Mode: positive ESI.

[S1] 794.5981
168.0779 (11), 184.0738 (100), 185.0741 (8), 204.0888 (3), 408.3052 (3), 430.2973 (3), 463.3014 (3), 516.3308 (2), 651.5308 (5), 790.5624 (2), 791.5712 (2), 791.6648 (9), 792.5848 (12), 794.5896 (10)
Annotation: Ion C46H85NO7P+, likely [M+H]+ of C46H84NO7P; structure open. Likely class: Glycerophospholipids. This scan alone may not settle the call. Retention 9.6 min.
Peak assignments: 184.0738 C5H15NO4P+; 168.0779 C5H15NO3P+

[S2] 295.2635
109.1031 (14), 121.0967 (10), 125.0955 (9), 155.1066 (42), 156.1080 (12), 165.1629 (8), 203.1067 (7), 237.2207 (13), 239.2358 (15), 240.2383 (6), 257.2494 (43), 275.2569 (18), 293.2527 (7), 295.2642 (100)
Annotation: Composition C19H35O2+; not identified further. Retention 9.6 min.

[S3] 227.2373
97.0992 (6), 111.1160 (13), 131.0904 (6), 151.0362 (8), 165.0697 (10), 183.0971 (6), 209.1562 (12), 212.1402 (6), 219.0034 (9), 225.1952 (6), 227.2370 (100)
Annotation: Ion formula probably C15H31O+. Retention 9.7 min.

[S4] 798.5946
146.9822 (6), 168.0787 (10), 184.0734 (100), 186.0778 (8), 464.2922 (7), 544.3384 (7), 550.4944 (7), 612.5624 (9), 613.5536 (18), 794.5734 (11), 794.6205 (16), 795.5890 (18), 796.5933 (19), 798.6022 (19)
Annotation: Ion formula probably C45H85NO8P+. Retention 9.7 min.
Peak assignments: 798.6022 C45H85NO8P+ precursor; 613.5536 C41H73O3+ (loss of C4H12NO5P); 550.4944 C31H69NO4P+; 544.3384 C28H51NO7P+; 184.0734 C5H15NO4P+; 168.0787 C5H15NO3P+

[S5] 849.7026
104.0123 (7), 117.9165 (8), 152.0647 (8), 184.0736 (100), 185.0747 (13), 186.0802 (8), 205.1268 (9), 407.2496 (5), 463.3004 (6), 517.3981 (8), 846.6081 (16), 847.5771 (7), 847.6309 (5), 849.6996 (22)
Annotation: Likely the lipid PC 39:0 (C47H94NO8P, [M+NH4]+). Retention 9.7 min.
Peak assignments: 849.6996 C47H98N2O8P+ precursor; 184.0736 C5H15NO4P+

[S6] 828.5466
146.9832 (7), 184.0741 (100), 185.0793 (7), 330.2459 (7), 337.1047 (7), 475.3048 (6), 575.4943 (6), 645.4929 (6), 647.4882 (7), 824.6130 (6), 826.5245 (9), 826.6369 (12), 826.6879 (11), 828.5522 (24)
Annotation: Likely the lipid PC 40:9 (C48H78NO8P, [M+H]+). Retention 9.7 min.
Peak assignments: 828.5522 C48H79NO8P+ precursor; 645.4929 C43H65O4+ (loss of C5H14NO4P); 330.2459 C21H32NO2+; 184.0741 C5H15NO4P+; 146.9832 C4H4O4P+

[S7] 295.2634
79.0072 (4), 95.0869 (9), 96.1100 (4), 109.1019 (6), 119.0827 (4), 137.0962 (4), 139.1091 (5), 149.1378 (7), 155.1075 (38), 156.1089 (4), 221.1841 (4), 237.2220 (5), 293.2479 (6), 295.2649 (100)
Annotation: Ion C19H35O2+, likely [M+H]+ of C19H34O2; structure open. Retention 9.7 min.
Peak assignments: 295.2649 C19H35O2+ precursor; 237.2220 C16H29O+ (loss of C3H6O); 155.1075 C9H15O2+ (loss of C10H20); 137.0962 C9H13O+ (loss of C10H22O); 109.1019 C8H13+ (loss of C11H22O2); 95.0869 C7H11+

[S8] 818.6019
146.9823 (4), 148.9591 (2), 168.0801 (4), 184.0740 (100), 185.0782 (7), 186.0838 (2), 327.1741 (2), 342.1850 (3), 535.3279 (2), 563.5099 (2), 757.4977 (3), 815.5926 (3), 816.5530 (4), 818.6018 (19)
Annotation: Likely the lipid PC O-40:7 (C48H84NO7P, [M+H]+). Retention 9.8 min.
Peak assignments: 818.6018 C48H85NO7P+ precursor; 184.0740 C5H15NO4P+

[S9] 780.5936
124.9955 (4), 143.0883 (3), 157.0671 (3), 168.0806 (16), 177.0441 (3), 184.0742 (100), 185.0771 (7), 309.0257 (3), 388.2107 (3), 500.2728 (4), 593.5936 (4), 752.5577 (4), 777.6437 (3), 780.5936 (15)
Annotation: Ion formula probably C45H83NO7P+. Retention 9.8 min.
Peak assignments: 780.5936 C45H83NO7P+ precursor; 184.0742 C5H15NO4P+; 168.0806 C12H10N+

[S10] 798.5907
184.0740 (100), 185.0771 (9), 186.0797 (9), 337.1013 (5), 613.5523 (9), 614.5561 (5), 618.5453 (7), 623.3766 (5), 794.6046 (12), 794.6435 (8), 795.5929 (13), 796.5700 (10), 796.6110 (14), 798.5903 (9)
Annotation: Ion formula probably C43H86NNaO8P+. Another ion of the same compound would help confirm this. Retention 9.8 min.

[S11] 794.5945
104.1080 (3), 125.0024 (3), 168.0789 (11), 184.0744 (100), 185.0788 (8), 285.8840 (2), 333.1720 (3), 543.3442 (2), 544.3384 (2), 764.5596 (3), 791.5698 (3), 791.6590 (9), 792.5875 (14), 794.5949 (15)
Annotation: Tentatively the lipid PC O-38:6 (C46H82NO7P, [M+H]+). What was isolated is the M+2 isotope of that ion. Retention 9.9 min.

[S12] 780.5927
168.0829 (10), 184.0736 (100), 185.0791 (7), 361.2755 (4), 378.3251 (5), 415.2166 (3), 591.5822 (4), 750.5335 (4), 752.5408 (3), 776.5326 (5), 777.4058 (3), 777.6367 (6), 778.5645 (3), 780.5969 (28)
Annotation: Composition C45H83NO7P+; not identified further. Likely class: Glycerophospholipids. This scan alone may not settle the call. Retention 9.9 min.
Peak assignments: 780.5969 C45H83NO7P+ precursor; 184.0736 C5H15NO4P+

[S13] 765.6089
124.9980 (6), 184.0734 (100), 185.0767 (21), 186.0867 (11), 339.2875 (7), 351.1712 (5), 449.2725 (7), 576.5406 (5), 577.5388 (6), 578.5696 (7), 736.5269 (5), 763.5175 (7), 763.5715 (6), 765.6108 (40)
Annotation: Likely the lipid PC 33:0 (C41H82NO8P, [M+NH4]+). Retention 10.0 min.
Peak assignments: 765.6108 C41H86N2O8P+ precursor; 339.2875 C21H39O3+; 184.0734 C5H15NO4P+; 124.9980 C4HN2O3+

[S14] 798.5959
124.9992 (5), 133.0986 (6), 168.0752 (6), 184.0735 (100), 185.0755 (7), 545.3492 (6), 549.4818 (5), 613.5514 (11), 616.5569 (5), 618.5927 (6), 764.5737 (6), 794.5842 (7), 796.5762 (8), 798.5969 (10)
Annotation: Ion formula probably C45H85NO8P+. Likely class: Glycerophospholipids. Retention 10.0 min.
Peak assignments: 798.5969 C45H85NO8P+ precursor; 618.5927 C37H81NO3P+ (loss of C8H4O5); 184.0735 C5H15NO4P+; 124.9992 C2H6O4P+

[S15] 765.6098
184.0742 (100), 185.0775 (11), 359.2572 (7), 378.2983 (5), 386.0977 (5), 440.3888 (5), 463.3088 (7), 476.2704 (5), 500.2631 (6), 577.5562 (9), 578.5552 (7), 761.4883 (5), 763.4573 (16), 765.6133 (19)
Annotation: Likely the lipid PC 33:0 (C41H82NO8P, [M+NH4]+). Retention 10.1 min.
Peak assignments: 765.6133 C41H86N2O8P+ precursor; 577.5562 C38H73O3+ (loss of C3H13N2O5P); 184.0742 C5H15NO4P+

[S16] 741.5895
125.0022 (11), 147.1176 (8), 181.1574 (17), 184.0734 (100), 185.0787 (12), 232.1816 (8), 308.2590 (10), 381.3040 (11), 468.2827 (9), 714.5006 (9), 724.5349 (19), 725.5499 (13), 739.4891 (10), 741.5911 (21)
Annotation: Ion formula probably C42H82N2O6P+. Retention 10.1 min.
Peak assignments: 741.5911 C42H82N2O6P+ precursor; 308.2590 C19H34NO2+; 184.0734 C5H15NO4P+; 147.1176 C11H15+

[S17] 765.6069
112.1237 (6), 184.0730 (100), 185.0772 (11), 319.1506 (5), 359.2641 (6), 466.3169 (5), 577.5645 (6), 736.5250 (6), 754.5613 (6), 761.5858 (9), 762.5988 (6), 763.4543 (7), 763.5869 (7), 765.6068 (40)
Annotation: Tentatively the lipid PC 33:0 (C41H82NO8P, [M+NH4]+). This scan alone may not settle the call. Retention 10.2 min.
Peak assignments: 765.6068 C41H86N2O8P+ precursor; 577.5645 C37H73N2O2+ (loss of C4H13O6P); 184.0730 C5H15NO4P+

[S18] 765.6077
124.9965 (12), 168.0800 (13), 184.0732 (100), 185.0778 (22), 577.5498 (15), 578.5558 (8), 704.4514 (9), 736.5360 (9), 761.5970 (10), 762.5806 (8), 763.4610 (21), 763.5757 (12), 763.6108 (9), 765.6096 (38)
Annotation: Tentatively the lipid PC 33:0 (C41H82NO8P, [M+NH4]+). This scan alone may not settle the call. Retention 10.2 min.
Peak assignments: 765.6096 C41H86N2O8P+ precursor; 184.0732 C5H15NO4P+

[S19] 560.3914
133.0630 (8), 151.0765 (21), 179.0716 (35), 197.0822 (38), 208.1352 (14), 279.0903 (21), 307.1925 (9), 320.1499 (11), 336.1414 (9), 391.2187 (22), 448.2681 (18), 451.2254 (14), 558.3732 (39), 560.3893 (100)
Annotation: Ion formula probably C31H55NNaO6+. Retention 10.2 min.
Peak assignments: 560.3893 C31H55NNaO6+ precursor; 448.2681 C23H39NNaO6+ (loss of C8H16); 336.1414 C15H23NNaO6+; 320.1499 C15H23NNaO5+; 307.1925 C18H27O4+; 208.1352 C12H18NO2+; 197.0822 C10H13O4+; 179.0716 C10H11O3+; 151.0765 C9H11O2+; 133.0630 C7H10NaO+

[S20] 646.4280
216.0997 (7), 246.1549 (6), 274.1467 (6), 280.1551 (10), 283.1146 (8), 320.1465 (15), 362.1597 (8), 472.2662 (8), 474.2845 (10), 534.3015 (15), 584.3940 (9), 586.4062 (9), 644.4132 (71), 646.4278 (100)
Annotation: Ion formula probably C35H61NNaO8+. This scan alone may not settle the call. Retention 10.2 min.
Peak assignments: 646.4278 C35H61NNaO8+ precursor; 586.4062 C33H57NNaO6+ (loss of C2H4O2); 534.3015 C27H45NNaO8+ (loss of C8H16); 474.2845 C25H41NNaO6+ (loss of C10H20O2); 472.2662 C25H39NNaO6+ (loss of C10H22O2); 362.1597 C17H25NNaO6+; 280.1551 C15H22NO4+; 216.0997 C11H15NNaO2+

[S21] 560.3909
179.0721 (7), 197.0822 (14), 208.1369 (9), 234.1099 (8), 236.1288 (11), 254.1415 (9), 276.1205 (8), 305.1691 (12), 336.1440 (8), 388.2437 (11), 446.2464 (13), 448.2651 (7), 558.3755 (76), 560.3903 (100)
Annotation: Ion formula probably C31H55NNaO6+. This scan alone may not settle the call. Retention 10.3 min.

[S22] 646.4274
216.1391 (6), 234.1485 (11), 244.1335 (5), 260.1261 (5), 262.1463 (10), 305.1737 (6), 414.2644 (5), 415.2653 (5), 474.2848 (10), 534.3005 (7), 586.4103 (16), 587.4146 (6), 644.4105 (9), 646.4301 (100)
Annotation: Ion formula probably C35H61NNaO8+. This scan alone may not settle the call. Retention 10.3 min.
Peak assignments: 646.4301 C35H61NNaO8+ precursor; 534.3005 C27H45NNaO8+ (loss of C8H16); 474.2848 C25H41NNaO6+ (loss of C10H20O2); 415.2653 C20H40NaO7+; 414.2644 C23H37NNaO4+; 262.1463 C15H20NO3+; 260.1261 C13H19NNaO3+; 244.1335 C15H18NO2+; 216.1391 C14H18NO+

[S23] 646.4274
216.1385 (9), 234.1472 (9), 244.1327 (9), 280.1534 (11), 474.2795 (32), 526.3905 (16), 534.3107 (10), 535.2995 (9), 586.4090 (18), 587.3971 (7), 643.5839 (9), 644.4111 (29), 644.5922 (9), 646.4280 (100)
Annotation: Ion C35H61NNaO8+, likely [M+Na]+ of C35H61NO8; structure open. This scan alone may not settle the call. Retention 10.4 min.
Peak assignments: 646.4280 C35H61NNaO8+ precursor; 586.4090 C33H57NNaO6+ (loss of C2H4O2); 234.1472 C12H21NNaO2+; 216.1385 C14H18NO+

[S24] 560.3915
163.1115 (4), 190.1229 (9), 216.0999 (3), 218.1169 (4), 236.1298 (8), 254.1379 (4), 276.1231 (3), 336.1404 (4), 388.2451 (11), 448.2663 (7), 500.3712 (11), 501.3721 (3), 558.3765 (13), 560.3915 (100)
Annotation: Ion C31H55NNaO6+, likely [M+Na]+ of C31H55NO6; structure open. Retention 10.4 min.
Peak assignments: 560.3915 C31H55NNaO6+ precursor; 500.3712 C29H51NNaO4+ (loss of C2H4O2); 448.2663 C23H39NNaO6+ (loss of C8H16); 388.2451 C21H35NNaO4+ (loss of C10H20O2); 336.1404 C15H23NNaO6+; 236.1298 C13H18NO3+; 216.0999 C11H15NNaO2+; 190.1229 C12H16NO+; 163.1115 C11H15O+

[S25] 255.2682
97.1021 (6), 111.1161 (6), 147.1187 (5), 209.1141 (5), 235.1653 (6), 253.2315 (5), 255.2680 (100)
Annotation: Ion formula probably C17H35O+. Retention 10.4 min.

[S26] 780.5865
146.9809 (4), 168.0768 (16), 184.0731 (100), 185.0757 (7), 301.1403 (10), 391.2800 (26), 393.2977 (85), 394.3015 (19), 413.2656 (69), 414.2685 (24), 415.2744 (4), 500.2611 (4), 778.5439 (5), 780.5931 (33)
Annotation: Ion formula probably C45H83NO7P+. Retention 10.4 min.
Peak assignments: 780.5931 C45H83NO7P+ precursor; 413.2656 C19H42O7P+; 393.2977 C24H41O4+; 301.1403 C11H26O7P+; 184.0731 C5H15NO4P+

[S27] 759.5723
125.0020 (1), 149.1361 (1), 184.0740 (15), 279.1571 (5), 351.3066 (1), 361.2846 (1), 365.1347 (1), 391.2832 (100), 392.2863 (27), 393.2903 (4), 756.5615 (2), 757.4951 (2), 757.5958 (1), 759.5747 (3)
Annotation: Ion formula probably C44H80NaO8+. Retention 10.5 min.
Peak assignments: 759.5747 C44H80NaO8+ precursor; 279.1571 C14H24NaO4+

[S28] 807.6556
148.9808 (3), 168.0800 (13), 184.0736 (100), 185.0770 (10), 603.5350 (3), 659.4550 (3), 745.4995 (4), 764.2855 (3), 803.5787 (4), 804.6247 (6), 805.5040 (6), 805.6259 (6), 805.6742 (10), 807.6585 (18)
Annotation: Ion formula probably C44H92N2O8P+. Retention 10.6 min.
Peak assignments: 807.6585 C44H92N2O8P+ precursor; 184.0736 C5H15NO4P+

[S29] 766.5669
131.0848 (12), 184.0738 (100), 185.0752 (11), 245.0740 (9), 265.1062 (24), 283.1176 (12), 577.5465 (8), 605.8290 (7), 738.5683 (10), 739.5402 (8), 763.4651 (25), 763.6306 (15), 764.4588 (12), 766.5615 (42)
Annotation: Ion formula probably C44H81NO7P+. This scan alone may not settle the call. Retention 10.7 min.
Peak assignments: 184.0738 C5H15NO4P+; 131.0848 C10H11+

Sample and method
Organism: Tunicata
Mass spectrometer: Bruker Maxis qTOF
Preparation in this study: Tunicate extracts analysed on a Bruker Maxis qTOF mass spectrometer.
Setting: South Africa marine collection
Method: Bruker Maxis qTOF
Material: tunicate extract
Study: South African Tunicate Collection
